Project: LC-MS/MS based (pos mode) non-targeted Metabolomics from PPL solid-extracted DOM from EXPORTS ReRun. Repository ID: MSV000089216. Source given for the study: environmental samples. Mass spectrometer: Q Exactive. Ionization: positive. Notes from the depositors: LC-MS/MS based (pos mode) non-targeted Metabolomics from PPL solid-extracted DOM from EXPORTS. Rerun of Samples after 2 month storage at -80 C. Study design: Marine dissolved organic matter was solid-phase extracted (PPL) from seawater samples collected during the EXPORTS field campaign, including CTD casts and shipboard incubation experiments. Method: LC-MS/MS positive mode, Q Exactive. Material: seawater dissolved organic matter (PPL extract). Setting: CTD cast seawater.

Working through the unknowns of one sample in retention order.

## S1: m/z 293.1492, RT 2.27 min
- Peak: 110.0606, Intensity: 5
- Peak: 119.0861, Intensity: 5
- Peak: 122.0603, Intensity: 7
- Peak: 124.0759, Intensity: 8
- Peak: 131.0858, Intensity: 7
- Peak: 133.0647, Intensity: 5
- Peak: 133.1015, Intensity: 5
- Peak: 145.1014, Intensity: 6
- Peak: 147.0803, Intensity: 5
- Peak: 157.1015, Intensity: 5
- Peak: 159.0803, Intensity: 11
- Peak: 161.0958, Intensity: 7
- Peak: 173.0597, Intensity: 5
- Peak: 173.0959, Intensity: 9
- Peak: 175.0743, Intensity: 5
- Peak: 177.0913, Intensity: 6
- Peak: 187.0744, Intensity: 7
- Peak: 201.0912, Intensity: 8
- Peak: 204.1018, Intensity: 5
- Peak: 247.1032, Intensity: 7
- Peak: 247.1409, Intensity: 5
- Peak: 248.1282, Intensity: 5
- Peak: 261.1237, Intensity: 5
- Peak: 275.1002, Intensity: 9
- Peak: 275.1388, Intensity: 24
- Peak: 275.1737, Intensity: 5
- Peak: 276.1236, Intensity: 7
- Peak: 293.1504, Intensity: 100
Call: Composition C15H21N2O4+; not identified further. A better scan would help confirm this.
Peak formulas, by exact mass: 293.1504 = precursor; 276.1236 = C15H18NO4+; 275.1388 = C15H19N2O3+; 261.1237 = C14H17N2O3+; 248.1282 = C14H18NO3+; 204.1018 = C12H14NO2+; 201.0912 = C13H13O2+; 177.0913 = C11H13O2+; 173.0959 = C12H13O+; 173.0597 = C11H9O2+; 161.0958 = C11H13O+; 159.0803 = C11H11O+; 157.1015 = C12H13+; 147.0803 = C10H11O+; 145.1014 = C11H13+; 133.1015 = C10H13+; 133.0647 = C9H9O+; 131.0858 = C10H11+; 124.0759 = C7H10NO+; 122.0603 = C7H8NO+; 119.0861 = C9H11+; 110.0606 = C6H8NO+

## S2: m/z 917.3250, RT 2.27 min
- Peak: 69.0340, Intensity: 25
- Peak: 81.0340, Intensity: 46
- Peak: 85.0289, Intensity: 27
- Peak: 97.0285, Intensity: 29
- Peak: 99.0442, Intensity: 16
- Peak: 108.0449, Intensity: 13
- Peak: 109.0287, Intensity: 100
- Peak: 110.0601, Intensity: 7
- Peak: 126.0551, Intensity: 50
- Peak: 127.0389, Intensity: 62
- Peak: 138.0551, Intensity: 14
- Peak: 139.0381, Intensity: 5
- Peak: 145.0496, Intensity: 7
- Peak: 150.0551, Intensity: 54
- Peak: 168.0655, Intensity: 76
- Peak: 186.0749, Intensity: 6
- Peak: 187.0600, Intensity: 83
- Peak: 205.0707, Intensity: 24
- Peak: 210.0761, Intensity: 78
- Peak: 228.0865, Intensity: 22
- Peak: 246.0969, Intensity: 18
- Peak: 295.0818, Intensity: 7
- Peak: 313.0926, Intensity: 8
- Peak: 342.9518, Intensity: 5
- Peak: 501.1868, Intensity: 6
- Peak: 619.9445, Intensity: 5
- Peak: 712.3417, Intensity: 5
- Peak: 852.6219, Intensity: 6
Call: Likely formula C36H56N2O25 ([M+H]+, ion C36H57N2O25+).
Peak formulas, by exact mass: 712.3417 = C31H54NO17+; 501.1868 = C25H29N2O9+; 313.0926 = C14H17O8+; 295.0818 = C14H15O7+; 246.0969 = C10H16NO6+; 228.0865 = C10H14NO5+; 210.0761 = C10H12NO4+; 205.0707 = C8H13O6+; 187.0600 = C8H11O5+; 168.0655 = C8H10NO3+; 150.0551 = C8H8NO2+; 145.0496 = C6H9O4+; 138.0551 = C7H8NO2+; 127.0389 = C6H7O3+; 126.0551 = C6H8NO2+; 110.0601 = C6H8NO+; 109.0287 = C6H5O2+; 108.0449 = C6H6NO+; 99.0442 = C5H7O2+; 97.0285 = C5H5O2+; 85.0289 = C4H5O2+; 81.0340 = C5H5O+; 69.0340 = C4H5O+

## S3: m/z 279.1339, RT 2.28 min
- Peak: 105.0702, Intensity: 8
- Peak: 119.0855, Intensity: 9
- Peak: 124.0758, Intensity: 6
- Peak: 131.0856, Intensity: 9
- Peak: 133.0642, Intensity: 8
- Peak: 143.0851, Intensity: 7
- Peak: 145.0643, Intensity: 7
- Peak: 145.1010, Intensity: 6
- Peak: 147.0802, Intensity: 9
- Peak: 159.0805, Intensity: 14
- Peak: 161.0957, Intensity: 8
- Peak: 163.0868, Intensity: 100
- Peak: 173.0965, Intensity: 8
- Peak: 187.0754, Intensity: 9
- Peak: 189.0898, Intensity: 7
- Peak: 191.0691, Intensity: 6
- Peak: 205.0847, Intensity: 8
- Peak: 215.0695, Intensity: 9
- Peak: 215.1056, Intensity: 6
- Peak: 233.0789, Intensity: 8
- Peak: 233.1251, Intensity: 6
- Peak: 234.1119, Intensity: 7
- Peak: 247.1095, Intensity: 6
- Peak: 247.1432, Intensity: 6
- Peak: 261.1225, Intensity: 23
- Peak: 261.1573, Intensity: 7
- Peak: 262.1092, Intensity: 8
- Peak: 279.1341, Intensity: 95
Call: Tentative composition C14H19N2O4+.
Peak formulas, by exact mass: 279.1341 = precursor; 187.0754 = C12H11O2+; 173.0965 = C12H13O+; 163.0868 = C9H11N2O+; 161.0957 = C11H13O+; 159.0805 = C11H11O+; 147.0802 = C10H11O+; 145.1010 = C11H13+; 145.0643 = C10H9O+; 143.0851 = C11H11+; 133.0642 = C9H9O+; 131.0856 = C10H11+; 124.0758 = C7H10NO+; 119.0855 = C9H11+; 105.0702 = C8H9+

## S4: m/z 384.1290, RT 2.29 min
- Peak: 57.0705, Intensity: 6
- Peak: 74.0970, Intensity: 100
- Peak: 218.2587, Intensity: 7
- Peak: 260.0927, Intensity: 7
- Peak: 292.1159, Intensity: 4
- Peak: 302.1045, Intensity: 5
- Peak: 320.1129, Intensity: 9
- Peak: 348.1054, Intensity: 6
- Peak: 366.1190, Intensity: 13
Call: Tentative composition C17H22NO9+. A better scan would help confirm this.
Peak formulas, by exact mass: 366.1190 = C17H20NO8+; 320.1129 = C16H18NO6+; 260.0927 = C14H14NO4+; 74.0970 = C4H12N+; 57.0705 = C4H9+

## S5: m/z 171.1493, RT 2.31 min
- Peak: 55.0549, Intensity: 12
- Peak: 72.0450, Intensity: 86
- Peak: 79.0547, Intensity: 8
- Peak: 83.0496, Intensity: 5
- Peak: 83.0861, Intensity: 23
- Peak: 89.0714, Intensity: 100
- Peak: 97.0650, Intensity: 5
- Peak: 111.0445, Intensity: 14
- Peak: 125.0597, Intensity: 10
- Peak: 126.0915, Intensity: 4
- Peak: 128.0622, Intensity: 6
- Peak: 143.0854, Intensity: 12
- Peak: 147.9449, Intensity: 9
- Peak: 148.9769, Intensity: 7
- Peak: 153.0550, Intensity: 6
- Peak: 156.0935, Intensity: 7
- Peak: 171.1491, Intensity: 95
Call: Tentatively 3-Cyclohexyl-1,1-dimethylurea, CN(C)C(=O)NC1CCCCC1 (C9H18N2O, [M+H]+).
Peak formulas, by exact mass: 171.1491 = precursor; 126.0915 = C7H12NO+; 97.0650 = C6H9O+; 89.0714 = C3H9N2O+; 83.0861 = C6H11+; 83.0496 = C5H7O+; 79.0547 = C6H7+; 72.0450 = C3H6NO+; 55.0549 = C4H7+
Chance of each structure for C9H18N2O [M+H]+: 3-Cyclohexyl-1,1-dimethylurea, CN(C)C(=O)NC1CCCCC1 0.54; not listed 0.46

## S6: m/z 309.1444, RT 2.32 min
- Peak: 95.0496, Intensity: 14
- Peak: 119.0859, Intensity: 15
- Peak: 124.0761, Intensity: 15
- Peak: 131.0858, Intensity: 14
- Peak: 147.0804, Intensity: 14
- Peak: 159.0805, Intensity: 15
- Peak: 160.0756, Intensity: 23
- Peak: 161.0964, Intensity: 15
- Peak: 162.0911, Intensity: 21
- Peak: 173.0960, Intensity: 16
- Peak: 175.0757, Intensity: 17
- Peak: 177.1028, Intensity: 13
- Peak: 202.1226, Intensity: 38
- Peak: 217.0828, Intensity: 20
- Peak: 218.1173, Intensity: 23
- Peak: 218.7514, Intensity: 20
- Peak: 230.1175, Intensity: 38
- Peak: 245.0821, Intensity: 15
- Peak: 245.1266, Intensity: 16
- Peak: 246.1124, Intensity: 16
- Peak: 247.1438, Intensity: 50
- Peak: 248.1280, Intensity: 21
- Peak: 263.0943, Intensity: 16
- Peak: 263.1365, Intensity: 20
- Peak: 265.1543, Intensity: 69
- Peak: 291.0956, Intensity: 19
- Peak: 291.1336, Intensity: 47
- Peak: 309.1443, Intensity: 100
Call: Composition C15H21N2O5+; not identified further.
Peak formulas, by exact mass: 309.1443 = precursor; 248.1280 = C14H18NO3+; 247.1438 = C14H19N2O2+; 246.1124 = C14H16NO3+; 245.0821 = C14H13O4+; 230.1175 = C14H16NO2+; 218.1173 = C13H16NO2+; 217.0828 = C8H13N2O5+; 202.1226 = C13H16NO+; 177.1028 = C10H13N2O+; 175.0757 = C11H11O2+; 173.0960 = C12H13O+; 162.0911 = C10H12NO+; 161.0964 = C11H13O+; 160.0756 = C10H10NO+; 159.0805 = C11H11O+; 147.0804 = C10H11O+; 131.0858 = C10H11+; 124.0761 = C7H10NO+; 119.0859 = C9H11+; 95.0496 = C6H7O+

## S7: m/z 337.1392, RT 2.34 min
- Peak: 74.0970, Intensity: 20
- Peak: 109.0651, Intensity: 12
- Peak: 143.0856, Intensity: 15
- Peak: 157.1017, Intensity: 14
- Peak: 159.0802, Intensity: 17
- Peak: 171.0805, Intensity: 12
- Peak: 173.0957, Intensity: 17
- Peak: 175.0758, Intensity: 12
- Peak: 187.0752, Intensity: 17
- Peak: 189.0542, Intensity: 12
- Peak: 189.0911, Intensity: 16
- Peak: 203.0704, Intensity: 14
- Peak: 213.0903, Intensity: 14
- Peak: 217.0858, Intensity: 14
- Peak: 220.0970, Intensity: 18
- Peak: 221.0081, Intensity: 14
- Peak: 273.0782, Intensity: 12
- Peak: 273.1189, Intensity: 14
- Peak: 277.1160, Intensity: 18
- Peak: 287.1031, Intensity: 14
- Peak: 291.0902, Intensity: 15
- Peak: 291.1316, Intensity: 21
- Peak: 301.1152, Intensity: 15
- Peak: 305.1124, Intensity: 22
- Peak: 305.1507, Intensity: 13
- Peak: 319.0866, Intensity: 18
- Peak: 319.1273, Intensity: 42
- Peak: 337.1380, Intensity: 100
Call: Fragments with one fitting formula: 171.0805 C12H11O+, 157.1017 C12H13+, 143.0856 C11H11+, 109.0651 C7H9O+, 74.0970 C4H12N+. No confident formula. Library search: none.

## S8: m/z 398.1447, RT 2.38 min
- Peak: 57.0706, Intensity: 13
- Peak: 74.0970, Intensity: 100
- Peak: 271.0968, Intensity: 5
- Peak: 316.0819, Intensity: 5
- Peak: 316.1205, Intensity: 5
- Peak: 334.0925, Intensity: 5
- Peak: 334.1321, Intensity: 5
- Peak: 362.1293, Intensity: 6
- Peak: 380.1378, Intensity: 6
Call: Tentative composition C18H24NO9+. A better scan would help confirm this.
Peak formulas, by exact mass: 334.0925 = C16H16NO7+; 316.0819 = C16H14NO6+; 271.0968 = C16H15O4+; 74.0970 = C4H12N+; 57.0706 = C4H9+

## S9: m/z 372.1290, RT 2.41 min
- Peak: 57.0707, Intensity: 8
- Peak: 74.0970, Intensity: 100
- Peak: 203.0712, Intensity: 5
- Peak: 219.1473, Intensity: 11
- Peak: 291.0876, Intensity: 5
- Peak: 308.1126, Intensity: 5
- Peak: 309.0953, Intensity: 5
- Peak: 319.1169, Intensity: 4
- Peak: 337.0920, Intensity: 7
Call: Composition C16H22NO9+; not identified further. A better scan would help confirm this.
Peak formulas, by exact mass: 337.0920 = C16H17O8+; 291.0876 = C15H15O6+; 203.0712 = C12H11O3+; 74.0970 = C4H12N+; 57.0707 = C4H9+

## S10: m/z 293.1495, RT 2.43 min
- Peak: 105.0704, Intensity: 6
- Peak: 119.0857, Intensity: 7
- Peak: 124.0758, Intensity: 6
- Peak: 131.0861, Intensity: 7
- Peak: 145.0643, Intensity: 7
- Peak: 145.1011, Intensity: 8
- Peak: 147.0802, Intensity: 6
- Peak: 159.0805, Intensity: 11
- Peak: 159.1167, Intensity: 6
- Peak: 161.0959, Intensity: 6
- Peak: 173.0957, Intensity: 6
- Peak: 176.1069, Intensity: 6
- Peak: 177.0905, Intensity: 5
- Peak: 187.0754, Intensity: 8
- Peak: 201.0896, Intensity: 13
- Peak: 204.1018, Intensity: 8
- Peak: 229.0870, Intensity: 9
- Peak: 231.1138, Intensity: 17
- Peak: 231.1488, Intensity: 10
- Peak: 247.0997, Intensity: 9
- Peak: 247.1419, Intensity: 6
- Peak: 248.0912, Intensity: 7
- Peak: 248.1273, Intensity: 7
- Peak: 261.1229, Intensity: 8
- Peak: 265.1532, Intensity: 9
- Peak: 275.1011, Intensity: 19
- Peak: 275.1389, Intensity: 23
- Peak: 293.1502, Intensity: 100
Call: Composition C15H21N2O4+; not identified further. A better scan would help confirm this.
Peak formulas, by exact mass: 293.1502 = precursor; 275.1389 = C15H19N2O3+; 231.1488 = C14H19N2O+; 231.1138 = C13H15N2O2+; 229.0870 = C14H13O3+; 204.1018 = C12H14NO2+; 187.0754 = C12H11O2+; 177.0905 = C11H13O2+; 176.1069 = C11H14NO+; 173.0957 = C12H13O+; 161.0959 = C11H13O+; 159.1167 = C12H15+; 159.0805 = C11H11O+; 147.0802 = C10H11O+; 145.1011 = C11H13+; 145.0643 = C10H9O+; 131.0861 = C10H11+; 124.0758 = C7H10NO+; 119.0857 = C9H11+; 105.0704 = C8H9+
Chance of each structure for C15H20N2O4 [M+H]+: Epiderstatin, CC1CC(C)C(O)=NC1=CC(=O)CC1CC(=O)N=C(O)C1 0.38; Bripiodionen, CC(C)C1OC(=C2C(=O)C(CC(N)=O)N=C2O)C=CC1C 0.08; CC1CC(C)C(O)=C(C(=N)CC2CC(=O)NC(=O)C2)C1=O 0.05; CC12C(=O)N3CCCN4C(=O)C1(C)C1(C)C4(O)OC3C21C 0.03; not listed 0.46

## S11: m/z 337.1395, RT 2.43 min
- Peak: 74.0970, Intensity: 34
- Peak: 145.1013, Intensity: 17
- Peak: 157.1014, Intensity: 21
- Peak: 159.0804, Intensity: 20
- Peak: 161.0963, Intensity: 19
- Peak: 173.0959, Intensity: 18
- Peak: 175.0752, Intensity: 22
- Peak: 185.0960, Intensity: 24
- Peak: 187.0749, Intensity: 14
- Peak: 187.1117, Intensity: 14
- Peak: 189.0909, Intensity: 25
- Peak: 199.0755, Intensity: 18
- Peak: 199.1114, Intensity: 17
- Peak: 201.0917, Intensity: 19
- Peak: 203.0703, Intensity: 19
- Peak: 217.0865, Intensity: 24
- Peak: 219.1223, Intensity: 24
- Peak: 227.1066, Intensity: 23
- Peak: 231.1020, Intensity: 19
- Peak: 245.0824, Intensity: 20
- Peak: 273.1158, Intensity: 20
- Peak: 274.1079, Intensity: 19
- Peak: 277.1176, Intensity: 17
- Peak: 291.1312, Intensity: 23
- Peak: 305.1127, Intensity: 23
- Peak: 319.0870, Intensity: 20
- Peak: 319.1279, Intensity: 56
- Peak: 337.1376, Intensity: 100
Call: Fragments with one fitting formula: 159.0804 C11H11O+, 157.1014 C12H13+, 145.1013 C11H13+, 74.0970 C4H12N+. No confident formula. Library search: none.

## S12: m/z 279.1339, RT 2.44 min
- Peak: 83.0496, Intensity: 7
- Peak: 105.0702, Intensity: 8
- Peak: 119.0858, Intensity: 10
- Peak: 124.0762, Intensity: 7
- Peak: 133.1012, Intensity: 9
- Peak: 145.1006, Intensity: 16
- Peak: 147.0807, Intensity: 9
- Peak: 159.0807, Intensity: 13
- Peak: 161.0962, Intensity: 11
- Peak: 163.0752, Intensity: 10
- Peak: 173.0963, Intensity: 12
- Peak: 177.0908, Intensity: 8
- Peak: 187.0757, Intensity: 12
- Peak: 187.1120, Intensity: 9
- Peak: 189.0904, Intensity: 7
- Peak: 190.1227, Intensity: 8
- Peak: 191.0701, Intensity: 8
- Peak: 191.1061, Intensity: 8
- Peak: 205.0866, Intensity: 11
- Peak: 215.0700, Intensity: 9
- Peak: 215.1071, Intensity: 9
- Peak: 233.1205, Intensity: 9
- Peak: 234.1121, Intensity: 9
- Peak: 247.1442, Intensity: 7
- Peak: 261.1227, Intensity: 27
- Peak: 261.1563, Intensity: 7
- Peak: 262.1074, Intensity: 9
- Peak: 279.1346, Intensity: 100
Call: Tentative composition C14H19N2O4+. A better scan would help confirm this.
Peak formulas, by exact mass: 279.1346 = precursor; 262.1074 = C14H16NO4+; 234.1121 = C13H16NO3+; 215.0700 = C13H11O3+; 205.0866 = C12H13O3+; 191.0701 = C11H11O3+; 190.1227 = C12H16NO+; 187.1120 = C13H15O+; 187.0757 = C12H11O2+; 177.0908 = C11H13O2+; 173.0963 = C12H13O+; 163.0752 = C10H11O2+; 161.0962 = C11H13O+; 159.0807 = C11H11O+; 147.0807 = C10H11O+; 145.1006 = C11H13+; 133.1012 = C10H13+; 124.0762 = C7H10NO+; 119.0858 = C9H11+; 105.0702 = C8H9+; 83.0496 = C5H7O+

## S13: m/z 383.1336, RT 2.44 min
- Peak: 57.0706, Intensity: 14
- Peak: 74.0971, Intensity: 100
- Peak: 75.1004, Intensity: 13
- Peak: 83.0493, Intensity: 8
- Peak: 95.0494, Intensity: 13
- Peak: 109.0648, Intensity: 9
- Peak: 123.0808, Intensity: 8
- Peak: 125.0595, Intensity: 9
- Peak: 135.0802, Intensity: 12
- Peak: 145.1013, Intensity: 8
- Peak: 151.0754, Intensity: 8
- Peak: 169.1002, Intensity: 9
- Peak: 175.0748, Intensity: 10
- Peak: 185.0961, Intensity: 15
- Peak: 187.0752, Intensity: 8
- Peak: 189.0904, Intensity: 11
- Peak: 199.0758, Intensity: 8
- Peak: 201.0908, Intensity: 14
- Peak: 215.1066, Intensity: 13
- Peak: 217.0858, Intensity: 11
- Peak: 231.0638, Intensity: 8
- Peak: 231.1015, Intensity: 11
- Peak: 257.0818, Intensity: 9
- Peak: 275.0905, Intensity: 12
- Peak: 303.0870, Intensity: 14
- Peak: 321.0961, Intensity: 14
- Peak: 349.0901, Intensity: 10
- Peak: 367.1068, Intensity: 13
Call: Tentative composition C18H23O9+.

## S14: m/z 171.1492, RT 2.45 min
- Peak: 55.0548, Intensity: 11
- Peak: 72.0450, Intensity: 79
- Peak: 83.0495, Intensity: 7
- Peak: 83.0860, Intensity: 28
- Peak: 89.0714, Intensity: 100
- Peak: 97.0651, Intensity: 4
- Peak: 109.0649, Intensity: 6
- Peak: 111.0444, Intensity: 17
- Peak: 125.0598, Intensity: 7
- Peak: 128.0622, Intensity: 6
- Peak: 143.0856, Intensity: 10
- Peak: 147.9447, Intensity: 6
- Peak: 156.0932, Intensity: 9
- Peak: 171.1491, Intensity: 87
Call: Tentatively 3-Cyclohexyl-1,1-dimethylurea, CN(C)C(=O)NC1CCCCC1 (C9H18N2O, [M+H]+).
Peak formulas, by exact mass: 171.1491 = precursor; 97.0651 = C6H9O+; 89.0714 = C3H9N2O+; 83.0860 = C6H11+; 83.0495 = C5H7O+; 72.0450 = C3H6NO+; 55.0548 = C4H7+
Chance of each structure for C9H18N2O [M+H]+: 3-Cyclohexyl-1,1-dimethylurea, CN(C)C(=O)NC1CCCCC1 0.51; not listed 0.49

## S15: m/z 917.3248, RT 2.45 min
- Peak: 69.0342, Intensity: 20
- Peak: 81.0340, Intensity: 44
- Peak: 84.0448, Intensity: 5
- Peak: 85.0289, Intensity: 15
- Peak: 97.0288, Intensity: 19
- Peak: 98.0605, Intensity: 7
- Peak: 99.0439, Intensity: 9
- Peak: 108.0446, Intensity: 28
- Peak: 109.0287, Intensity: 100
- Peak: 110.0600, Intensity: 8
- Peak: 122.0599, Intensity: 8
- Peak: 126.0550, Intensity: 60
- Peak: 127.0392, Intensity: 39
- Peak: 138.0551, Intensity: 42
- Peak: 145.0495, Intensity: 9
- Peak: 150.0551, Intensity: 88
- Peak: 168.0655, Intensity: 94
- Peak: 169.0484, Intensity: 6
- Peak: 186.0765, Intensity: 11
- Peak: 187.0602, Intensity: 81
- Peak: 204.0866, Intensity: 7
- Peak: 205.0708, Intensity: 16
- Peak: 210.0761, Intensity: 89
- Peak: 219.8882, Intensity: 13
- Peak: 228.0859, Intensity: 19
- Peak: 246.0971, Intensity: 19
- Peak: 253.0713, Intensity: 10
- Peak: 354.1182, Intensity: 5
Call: Likely formula C36H56N2O25 ([M+H]+, ion C36H57N2O25+).
Peak formulas, by exact mass: 354.1182 = C16H20NO8+; 253.0713 = C12H13O6+; 246.0971 = C10H16NO6+; 210.0761 = C10H12NO4+; 205.0708 = C8H13O6+; 204.0866 = C8H14NO5+; 187.0602 = C8H11O5+; 186.0765 = C8H12NO4+; 168.0655 = C8H10NO3+; 150.0551 = C8H8NO2+; 145.0495 = C6H9O4+; 138.0551 = C7H8NO2+; 127.0392 = C6H7O3+; 126.0550 = C6H8NO2+; 122.0599 = C7H8NO+; 110.0600 = C6H8NO+; 109.0287 = C6H5O2+; 108.0446 = C6H6NO+; 99.0439 = C5H7O2+; 98.0605 = C5H8NO+; 97.0288 = C5H5O2+; 85.0289 = C4H5O2+; 84.0448 = C4H6NO+; 81.0340 = C5H5O+; 69.0342 = C4H5O+

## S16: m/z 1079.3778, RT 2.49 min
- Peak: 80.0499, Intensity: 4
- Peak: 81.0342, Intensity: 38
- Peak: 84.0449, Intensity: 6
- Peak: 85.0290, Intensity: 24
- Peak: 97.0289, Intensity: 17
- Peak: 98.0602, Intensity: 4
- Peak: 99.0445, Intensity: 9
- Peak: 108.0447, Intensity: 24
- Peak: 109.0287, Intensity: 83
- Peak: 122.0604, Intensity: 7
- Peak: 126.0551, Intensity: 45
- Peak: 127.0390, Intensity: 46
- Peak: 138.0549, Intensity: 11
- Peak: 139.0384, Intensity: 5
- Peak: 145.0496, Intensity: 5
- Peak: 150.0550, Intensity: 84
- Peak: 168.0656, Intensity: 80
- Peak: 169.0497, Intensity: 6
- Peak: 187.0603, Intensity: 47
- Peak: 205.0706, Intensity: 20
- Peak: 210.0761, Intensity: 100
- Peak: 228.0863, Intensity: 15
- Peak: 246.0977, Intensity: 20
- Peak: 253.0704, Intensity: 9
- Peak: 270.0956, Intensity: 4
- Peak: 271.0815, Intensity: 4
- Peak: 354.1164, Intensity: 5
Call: Fragments with one fitting formula: 169.0497 C8H9O4+, 168.0656 C8H10NO3+, 150.0550 C8H8NO2+, 145.0496 C6H9O4+, 138.0549 C7H8NO2+, 127.0390 C6H7O3+, 126.0551 C6H8NO2+, 122.0604 C7H8NO+, 109.0287 C6H5O2+, 108.0447 C6H6NO+, 99.0445 C5H7O2+, 97.0289 C5H5O2+, 85.0290 C4H5O2+, 84.0449 C4H6NO+, 81.0342 C5H5O+. No confident formula. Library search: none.

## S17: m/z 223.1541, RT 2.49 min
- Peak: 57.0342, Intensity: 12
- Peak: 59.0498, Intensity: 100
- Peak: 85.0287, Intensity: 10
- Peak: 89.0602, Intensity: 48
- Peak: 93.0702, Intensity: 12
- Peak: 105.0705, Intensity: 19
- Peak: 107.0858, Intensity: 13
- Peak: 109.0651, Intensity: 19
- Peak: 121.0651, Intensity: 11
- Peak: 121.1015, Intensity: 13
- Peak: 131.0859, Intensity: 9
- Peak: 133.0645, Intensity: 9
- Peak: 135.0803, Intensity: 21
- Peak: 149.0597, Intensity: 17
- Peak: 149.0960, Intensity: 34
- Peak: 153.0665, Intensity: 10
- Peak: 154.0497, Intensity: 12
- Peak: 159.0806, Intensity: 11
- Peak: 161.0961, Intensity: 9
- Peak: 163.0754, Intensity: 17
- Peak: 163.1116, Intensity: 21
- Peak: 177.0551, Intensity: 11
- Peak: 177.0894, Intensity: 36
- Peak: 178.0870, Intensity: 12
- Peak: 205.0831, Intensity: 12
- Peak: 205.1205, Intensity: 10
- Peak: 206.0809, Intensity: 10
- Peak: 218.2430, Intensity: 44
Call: Fragments with one fitting formula: 105.0705 C8H9+, 89.0602 C4H9O2+. No confident formula. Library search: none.

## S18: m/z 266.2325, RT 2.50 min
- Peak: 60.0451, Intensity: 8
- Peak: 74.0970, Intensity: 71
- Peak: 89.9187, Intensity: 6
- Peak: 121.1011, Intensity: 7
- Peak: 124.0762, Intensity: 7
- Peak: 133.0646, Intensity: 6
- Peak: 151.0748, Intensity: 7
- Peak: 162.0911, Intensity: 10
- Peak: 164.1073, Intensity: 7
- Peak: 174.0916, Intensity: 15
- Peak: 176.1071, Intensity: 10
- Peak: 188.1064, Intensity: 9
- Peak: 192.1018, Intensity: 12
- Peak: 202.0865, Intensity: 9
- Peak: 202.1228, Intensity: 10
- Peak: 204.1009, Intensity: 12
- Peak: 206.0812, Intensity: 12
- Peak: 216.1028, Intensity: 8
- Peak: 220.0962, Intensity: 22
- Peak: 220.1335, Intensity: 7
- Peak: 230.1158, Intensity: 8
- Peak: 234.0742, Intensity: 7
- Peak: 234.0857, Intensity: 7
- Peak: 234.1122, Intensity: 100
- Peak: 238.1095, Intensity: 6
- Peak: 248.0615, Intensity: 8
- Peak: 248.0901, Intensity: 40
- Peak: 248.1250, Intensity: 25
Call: Tentative composition C13H32NO4+. The call may need more than this one scan.

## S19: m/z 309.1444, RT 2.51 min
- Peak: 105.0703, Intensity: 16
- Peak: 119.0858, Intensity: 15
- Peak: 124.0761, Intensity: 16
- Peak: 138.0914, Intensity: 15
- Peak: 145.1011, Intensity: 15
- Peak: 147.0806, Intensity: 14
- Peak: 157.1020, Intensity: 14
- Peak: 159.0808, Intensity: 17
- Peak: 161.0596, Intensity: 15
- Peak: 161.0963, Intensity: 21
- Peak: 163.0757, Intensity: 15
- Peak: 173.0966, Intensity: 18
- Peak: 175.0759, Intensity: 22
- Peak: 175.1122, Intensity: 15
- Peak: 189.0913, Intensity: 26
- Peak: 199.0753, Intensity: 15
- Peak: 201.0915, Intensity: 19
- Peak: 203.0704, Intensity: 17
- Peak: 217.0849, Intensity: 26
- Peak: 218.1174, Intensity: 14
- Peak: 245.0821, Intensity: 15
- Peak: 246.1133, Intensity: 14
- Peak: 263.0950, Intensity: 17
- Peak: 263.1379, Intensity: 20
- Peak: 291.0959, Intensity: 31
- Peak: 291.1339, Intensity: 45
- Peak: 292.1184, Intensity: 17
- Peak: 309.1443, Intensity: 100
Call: Tentative composition C15H21N2O5+.
Peak formulas, by exact mass: 309.1443 = precursor; 292.1184 = C15H18NO5+; 291.1339 = C15H19N2O4+; 246.1133 = C14H16NO3+; 245.0821 = C14H13O4+; 218.1174 = C13H16NO2+; 203.0704 = C12H11O3+; 201.0915 = C13H13O2+; 199.0753 = C13H11O2+; 189.0913 = C12H13O2+; 175.1122 = C12H15O+; 175.0759 = C11H11O2+; 173.0966 = C12H13O+; 163.0757 = C10H11O2+; 161.0963 = C11H13O+; 161.0596 = C10H9O2+; 159.0808 = C11H11O+; 157.1020 = C12H13+; 147.0806 = C10H11O+; 145.1011 = C11H13+; 138.0914 = C8H12NO+; 124.0761 = C7H10NO+; 119.0858 = C9H11+; 105.0703 = C8H9+
